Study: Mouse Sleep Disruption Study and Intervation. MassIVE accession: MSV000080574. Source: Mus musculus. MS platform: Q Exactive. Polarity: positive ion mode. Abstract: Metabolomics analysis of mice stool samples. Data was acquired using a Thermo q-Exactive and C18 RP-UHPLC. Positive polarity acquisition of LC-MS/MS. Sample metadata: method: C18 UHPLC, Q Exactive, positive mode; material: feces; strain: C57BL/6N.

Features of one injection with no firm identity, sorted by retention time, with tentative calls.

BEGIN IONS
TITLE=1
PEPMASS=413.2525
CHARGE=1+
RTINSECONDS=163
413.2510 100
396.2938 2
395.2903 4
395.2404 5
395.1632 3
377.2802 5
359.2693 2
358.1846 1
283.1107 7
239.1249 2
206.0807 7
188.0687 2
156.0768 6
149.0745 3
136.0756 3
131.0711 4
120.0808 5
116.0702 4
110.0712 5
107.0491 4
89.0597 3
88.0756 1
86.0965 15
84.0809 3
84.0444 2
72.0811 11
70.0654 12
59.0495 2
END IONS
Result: Losses from the precursor: H2O to 395.2404. By mass alone: 131.0711 C6H11O3+, 120.0808 C8H10N+, 116.0702 C5H10NO2+, 89.0597 C4H9O2+, 88.0756 C4H10NO+, 86.0965 C5H12N+, 84.0809 C5H10N+, 84.0444 C4H6NO+, 72.0811 C4H10N+, 70.0654 C4H8N+, 59.0495 C3H7O+. Often a marker: 120.0808 (phenylalanine immonium), 89.0597 (polyethylene glycol unit), 86.0965 (leucine or isoleucine immonium); isomers are possible.

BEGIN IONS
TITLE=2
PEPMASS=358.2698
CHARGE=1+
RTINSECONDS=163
256.1073 2
245.1861 7 C12H25N2O3+
228.1788 3
227.1755 19 C12H23N2O2+
200.1838 6
199.1804 47 C11H23N2O+
132.1019 3
87.0997 5
86.0965 100 C5H12N+
72.0811 2
70.0655 4 C4H8N+
END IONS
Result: C18H36N3O4+; most likely C18H35N3O4 as [M+H]+. No structure assigned.
Candidates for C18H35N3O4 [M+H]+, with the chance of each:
- Leu-leu-leu, CC(C)CC(N)C(=O)NC(CC(C)C)C(=O)NC(CC(C)C)C(=O)O (0.15)
- Ile-Ile-Ile, CCC(C)C(N)C(=O)NC(C(=O)NC(C(=O)O)C(C)CC)C(C)CC (0.04)
- something else (0.81)

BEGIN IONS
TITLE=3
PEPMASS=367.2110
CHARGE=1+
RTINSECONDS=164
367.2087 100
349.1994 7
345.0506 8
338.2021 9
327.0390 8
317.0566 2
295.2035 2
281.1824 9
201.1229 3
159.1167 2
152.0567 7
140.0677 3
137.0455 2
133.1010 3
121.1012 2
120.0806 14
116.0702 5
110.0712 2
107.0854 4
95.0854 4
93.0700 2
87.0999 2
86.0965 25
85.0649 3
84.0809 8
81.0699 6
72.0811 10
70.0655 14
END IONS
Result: Losses from the precursor: H2O to 349.1994. By mass alone: 159.1167 C12H15+, 133.1010 C10H13+, 121.1012 C9H13+, 120.0806 C8H10N+, 116.0702 C5H10NO2+, 107.0854 C8H11+, 95.0854 C7H11+, 93.0700 C7H9+, 86.0965 C5H12N+, 84.0809 C5H10N+, 81.0699 C6H9+, 72.0811 C4H10N+, 70.0655 C4H8N+. Often a marker: 120.0806 (phenylalanine immonium), 86.0965 (leucine or isoleucine immonium), 84.0809 (lysine or pipecolate immonium); isomers are possible.

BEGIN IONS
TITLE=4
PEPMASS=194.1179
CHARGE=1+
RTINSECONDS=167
194.1174 100 precursor
177.0545 22
170.9728 1
163.0389 3
161.0596 2
153.0542 1
149.0598 3 C9H9O2+ (C2H7N lost)
145.0283 11
138.0656 4
137.0957 1
136.0473 5
135.1165 4 C10H15+ (CHNO2 lost)
135.0439 48 C8H7O2+ (C3H9N lost)
133.1014 4 C10H13+ (CH3NO2 lost)
121.1011 2 C9H13+ (C2H3NO2 lost)
119.0856 1
107.0853 2 C8H11+ (C3H5NO2 lost)
107.0491 4 C7H7O+ (C4H9NO lost)
105.0697 1
95.0857 1
93.0697 3 C7H9+
91.0542 2 C7H7+
89.0597 4
81.0699 1
79.0543 2 C6H7+
67.0546 1
59.0496 3 C3H7O+
58.0656 16 C3H8N+
END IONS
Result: Best ion formula, uncertain: C11H16NO2+.
Candidates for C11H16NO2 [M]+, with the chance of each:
- (4-carboxyphenyl)methyl-trimethylazanium, C[N+](C)(C)Cc1ccc(C(=O)O)cc1 (0.16)
- something else (0.84)

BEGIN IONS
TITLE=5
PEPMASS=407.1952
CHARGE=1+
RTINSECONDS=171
407.1951 100 precursor
390.1335 6
389.1946 1
349.0909 1
348.0870 4
291.1947 1
235.1452 2
234.1251 1 C15H17NNa+
201.1237 1
180.1019 2 C10H14NO2+
175.0756 1 C11H11O2+
136.0753 3 C8H10NO+
132.1020 2 C6H14NO2+
123.1170 1 C9H15+
121.1013 2 C9H13+
120.0808 7 C8H10N+
116.0706 2 C5H10NO2+
110.0712 1
95.0856 2 C7H11+
95.0491 1 C6H7O+
93.0696 1 C7H9+
86.0965 13 C5H12N+
86.0603 1 C4H8NO+
84.0809 3 C5H10N+
81.0699 1 C6H9+
72.0810 8 C4H10N+
70.0654 7 C4H8N+
69.0700 1 C5H9+
END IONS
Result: C22H28N2NaO4+; most likely C22H28N2O4 as [M+Na]+. No structure assigned. This ion alone may not settle the call.

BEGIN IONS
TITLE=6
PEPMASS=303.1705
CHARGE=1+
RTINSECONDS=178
303.1694 4 precursor
258.1104 2
257.1275 3
181.1054 11
180.1019 100 C10H14NO2+
138.0913 3
124.0757 22 C7H10NO+
120.0805 3
END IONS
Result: Best ion formula, uncertain: C17H23N2O3+.

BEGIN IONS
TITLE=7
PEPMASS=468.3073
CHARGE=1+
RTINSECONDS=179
468.3083 30 precursor
345.1767 10
344.1731 44
343.1654 7
285.1595 6
157.0806 7
156.0769 100 C6H10N3O2+
125.0961 2
120.0808 2
111.0746 2
110.0713 63 C5H8N3+
95.0605 4
91.0541 2
89.0597 4
86.0966 5 C5H12N+
84.0810 3
72.0811 2
70.0655 4 C4H8N+
END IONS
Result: C24H42N3O6+; most likely C24H41N3O6 as [M+H]+. No structure assigned. This scan alone may not settle the call.

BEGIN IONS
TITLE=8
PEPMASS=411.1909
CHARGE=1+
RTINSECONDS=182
266.1574 4
265.1542 23 C14H21N2O3+
248.1279 3
236.1473 4
235.1440 29 C13H19N2O2+ from *NCCCCNC(=O)C=Cc1ccc(O)cc1
218.1176 6 C13H16NO2+ from *CCCCNC(=O)C=Cc1ccc(O)cc1
178.0579 10
177.0545 100 C10H9O3+ feruloyl acylium
148.0473 4
147.0440 41 C9H7O2+ coumaroyl acylium
145.0283 22 C9H5O2+
89.1073 6 C4H13N2+
72.0810 4 C4H10N+
END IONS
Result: Likely COc1cc(C=CC(=O)NCCCCNC(=O)C=Cc2ccc(O)cc2)ccc1O (C23H26N2O5, [M+H]+).
Candidates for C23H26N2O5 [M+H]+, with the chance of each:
- COc1cc(C=CC(=O)NCCCCNC(=O)C=Cc2ccc(O)cc2)ccc1O (0.72)
- Coumaroyl feruloylputrescine, COc1cc(C=CC(=O)N(CCCCN)C(=O)C=Cc2ccc(O)cc2)ccc1O (0.04)
- something else (0.24)

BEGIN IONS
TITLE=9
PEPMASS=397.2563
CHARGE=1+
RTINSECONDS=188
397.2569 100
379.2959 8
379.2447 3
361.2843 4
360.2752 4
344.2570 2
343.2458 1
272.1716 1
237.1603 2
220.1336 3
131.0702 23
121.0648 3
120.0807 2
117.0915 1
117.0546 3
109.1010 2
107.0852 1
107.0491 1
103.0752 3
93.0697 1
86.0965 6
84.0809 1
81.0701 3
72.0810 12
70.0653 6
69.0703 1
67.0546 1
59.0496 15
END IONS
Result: Losses from the precursor: H2O to 379.2447. By mass alone: 120.0807 C8H10N+, 117.0915 C6H13O2+, 117.0546 C5H9O3+, 109.1010 C8H13+, 107.0852 C8H11+, 93.0697 C7H9+, 86.0965 C5H12N+, 81.0701 C6H9+, 72.0810 C4H10N+, 70.0653 C4H8N+, 69.0703 C5H9+, 67.0546 C5H7+, 59.0496 C3H7O+. Often a marker: 86.0965 (leucine or isoleucine immonium), 70.0653 (proline immonium); isomers are possible.

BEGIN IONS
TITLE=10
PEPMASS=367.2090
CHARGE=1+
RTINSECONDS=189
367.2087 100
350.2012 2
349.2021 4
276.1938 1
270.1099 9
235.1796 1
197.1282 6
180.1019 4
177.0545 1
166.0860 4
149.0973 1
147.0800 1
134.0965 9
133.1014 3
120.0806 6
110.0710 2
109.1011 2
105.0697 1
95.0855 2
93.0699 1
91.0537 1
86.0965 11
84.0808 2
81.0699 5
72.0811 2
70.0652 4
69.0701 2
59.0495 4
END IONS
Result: By mass alone: 134.0965 C9H12N+, 133.1014 C10H13+, 120.0806 C8H10N+, 109.1011 C8H13+, 105.0697 C8H9+, 95.0855 C7H11+, 93.0699 C7H9+, 91.0537 C7H7+, 86.0965 C5H12N+, 84.0808 C5H10N+, 81.0699 C6H9+, 72.0811 C4H10N+, 70.0652 C4H8N+, 69.0701 C5H9+, 59.0495 C3H7O+. Often a marker: 120.0806 (phenylalanine immonium), 86.0965 (leucine or isoleucine immonium), 70.0652 (proline immonium); isomers are possible. Formula candidates: C15H31N2O8+, score 0.10.

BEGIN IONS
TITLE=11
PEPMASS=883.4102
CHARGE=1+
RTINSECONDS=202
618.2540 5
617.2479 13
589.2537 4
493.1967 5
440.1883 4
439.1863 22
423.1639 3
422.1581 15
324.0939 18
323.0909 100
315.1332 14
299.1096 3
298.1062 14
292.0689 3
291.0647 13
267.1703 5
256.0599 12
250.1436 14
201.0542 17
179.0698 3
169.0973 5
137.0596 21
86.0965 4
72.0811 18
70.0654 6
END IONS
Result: By mass alone: 72.0811 C4H10N+, 70.0654 C4H8N+.

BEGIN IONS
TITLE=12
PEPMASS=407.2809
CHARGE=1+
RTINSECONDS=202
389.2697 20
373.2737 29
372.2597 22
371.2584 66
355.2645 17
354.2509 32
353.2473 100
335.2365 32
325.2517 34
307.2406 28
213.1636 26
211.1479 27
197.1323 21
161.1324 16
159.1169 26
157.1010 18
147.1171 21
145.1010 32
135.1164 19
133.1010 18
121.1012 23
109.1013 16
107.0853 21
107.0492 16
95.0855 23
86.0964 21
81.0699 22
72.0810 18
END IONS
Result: Losses from the precursor: H2O to 389.2697, 2 H2O to 371.2584. By mass alone: 161.1324 C12H17+, 159.1169 C12H15+, 157.1010 C12H13+, 147.1171 C11H15+, 145.1010 C11H13+, 135.1164 C10H15+, 133.1010 C10H13+, 121.1012 C9H13+, 109.1013 C8H13+, 107.0853 C8H11+, 95.0855 C7H11+, 86.0964 C5H12N+, 81.0699 C6H9+, 72.0810 C4H10N+. Often a marker: 86.0964 (leucine or isoleucine immonium); isomers are possible.

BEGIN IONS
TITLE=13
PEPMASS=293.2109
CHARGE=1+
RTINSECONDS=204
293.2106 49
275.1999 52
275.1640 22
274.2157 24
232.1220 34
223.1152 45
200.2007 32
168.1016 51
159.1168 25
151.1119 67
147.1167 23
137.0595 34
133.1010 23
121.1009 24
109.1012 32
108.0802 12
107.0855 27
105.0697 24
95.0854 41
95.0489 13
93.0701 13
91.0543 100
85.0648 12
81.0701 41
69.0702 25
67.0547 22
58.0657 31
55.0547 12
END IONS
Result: Losses from the precursor: H2O to 275.1999. By mass alone: 159.1168 C12H15+, 147.1167 C11H15+, 133.1010 C10H13+, 121.1009 C9H13+, 109.1012 C8H13+, 107.0855 C8H11+, 105.0697 C8H9+, 95.0854 C7H11+, 93.0701 C7H9+, 91.0543 C7H7+, 81.0701 C6H9+, 69.0702 C5H9+, 67.0547 C5H7+, 58.0657 C3H8N+, 55.0547 C4H7+. Often a marker: 91.0543 (benzyl or tropylium); isomers are possible.

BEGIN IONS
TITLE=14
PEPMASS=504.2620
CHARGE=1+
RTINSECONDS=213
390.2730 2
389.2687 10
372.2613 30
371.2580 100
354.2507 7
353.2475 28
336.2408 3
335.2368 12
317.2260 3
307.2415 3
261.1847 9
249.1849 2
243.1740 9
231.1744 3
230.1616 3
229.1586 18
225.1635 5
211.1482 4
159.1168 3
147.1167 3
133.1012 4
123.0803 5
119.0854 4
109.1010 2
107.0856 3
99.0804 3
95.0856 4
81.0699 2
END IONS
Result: The ion is C24H42NO8S+.

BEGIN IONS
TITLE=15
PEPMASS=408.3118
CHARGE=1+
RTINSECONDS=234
374.2770 9
373.2736 30 C24H37O3+ (H2O + NH3 lost)
356.2664 27
355.2632 100 C24H35O2+ (2 H2O + NH3 lost)
353.2476 5
337.2526 6 C24H33O+ (H9NO3 lost)
319.2419 4 C24H31+ (H11NO4 lost)
313.2155 4 C21H29O2+ (C3H13NO2 lost)
252.0354 4
245.1534 4
241.1948 5
227.1791 4
213.1636 10 C16H21+
199.1481 5 C15H19+
195.1196 5
161.1325 6 C12H17+
159.1168 11 C12H15+
147.1167 5 C11H15+
145.1011 7 C11H13+
133.1011 5 C10H13+
126.0219 10
121.1011 5 C9H13+
119.0854 5 C9H11+
107.0855 7 C8H11+
105.0699 5 C8H9+
95.0855 7 C7H11+
81.0700 7 C6H9+
69.0702 5 C5H9+
END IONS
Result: Tentatively 7alpha-hydroxy-3-oxo-5beta-cholan-24-oate, CC(CCC(=O)O)C1CCC2C3C(O)CC4CC(=O)CCC4(C)C3CCC12C or a related isomer (C24H38O4, [M+NH4]+). Class: Steroids and steroid derivatives.
Candidates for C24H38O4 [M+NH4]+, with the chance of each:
- Apocholic acid, CC(CCC(=O)O)C1CCC2=C3CCC4CC(O)CCC4(C)C3CC(O)C21C (0.30)
- 7alpha-hydroxy-3-oxo-5beta-cholan-24-oate, CC(CCC(=O)O)C1CCC2C3C(O)CC4CC(=O)CCC4(C)C3CCC12C (0.12)
- something else (0.58)

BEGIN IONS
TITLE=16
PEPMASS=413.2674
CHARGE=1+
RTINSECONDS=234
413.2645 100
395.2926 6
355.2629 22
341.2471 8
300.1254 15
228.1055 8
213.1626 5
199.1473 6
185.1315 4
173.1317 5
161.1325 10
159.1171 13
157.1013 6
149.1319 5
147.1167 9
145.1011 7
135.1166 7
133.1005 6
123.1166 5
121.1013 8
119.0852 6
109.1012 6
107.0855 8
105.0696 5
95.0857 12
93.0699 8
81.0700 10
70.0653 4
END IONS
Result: By mass alone: 161.1325 C12H17+, 159.1171 C12H15+, 157.1013 C12H13+, 149.1319 C11H17+, 147.1167 C11H15+, 145.1011 C11H13+, 135.1166 C10H15+, 133.1005 C10H13+, 123.1166 C9H15+, 121.1013 C9H13+, 119.0852 C9H11+, 109.1012 C8H13+, 107.0855 C8H11+, 105.0696 C8H9+, 95.0857 C7H11+, 93.0699 C7H9+, 81.0700 C6H9+, 70.0653 C4H8N+. Often a marker: 70.0653 (proline immonium); isomers are possible.

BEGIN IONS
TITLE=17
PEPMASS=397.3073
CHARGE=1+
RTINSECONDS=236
397.3058 87 precursor
380.3023 15 C22H40N2O3+•
379.2954 45 C22H39N2O3+ (H2O lost)
361.2862 13 C22H37N2O2+ (2 H2O lost)
344.2581 12 C22H34NO2+ (2 H2O + NH3 lost)
259.2052 12
231.2112 12 C17H27+
171.1169 9 C13H15+
161.1323 11 C12H17+
159.1171 14 C12H15+
147.1167 14 C11H15+
145.1014 16 C11H13+
133.1011 12 C10H13+
121.1013 12 C9H13+
119.0855 14 C9H11+
109.1013 24 C8H13+
107.0856 13 C8H11+
105.0698 9 C8H9+
95.0855 24 C7H11+
93.0698 11 C7H9+
91.0541 10 C7H7+
86.0602 77 C4H8NO+
81.0701 24 C6H9+
74.0603 100 C3H8NO+
72.0812 15 C4H10N+
70.0655 17 C4H8N+
69.0702 10 C5H9+
67.0545 16 C5H7+
END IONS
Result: C22H41N2O4+; most likely C22H40N2O4 as [M+H]+. No structure assigned.

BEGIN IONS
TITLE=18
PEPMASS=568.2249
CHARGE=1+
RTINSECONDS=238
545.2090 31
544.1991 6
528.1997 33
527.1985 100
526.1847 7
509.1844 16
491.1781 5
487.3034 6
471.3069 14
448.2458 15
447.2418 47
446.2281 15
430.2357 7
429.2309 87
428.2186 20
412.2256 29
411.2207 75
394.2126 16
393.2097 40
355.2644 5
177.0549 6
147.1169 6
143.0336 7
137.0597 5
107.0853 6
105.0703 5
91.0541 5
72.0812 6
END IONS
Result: By mass alone: 147.1169 C11H15+, 107.0853 C8H11+, 91.0541 C7H7+, 72.0812 C4H10N+.

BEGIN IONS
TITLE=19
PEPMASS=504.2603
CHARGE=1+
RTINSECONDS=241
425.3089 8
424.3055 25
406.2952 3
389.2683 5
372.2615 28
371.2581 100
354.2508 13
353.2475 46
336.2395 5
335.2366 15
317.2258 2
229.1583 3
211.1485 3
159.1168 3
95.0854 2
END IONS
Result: Best ion formula, uncertain: C24H42NO8S+.
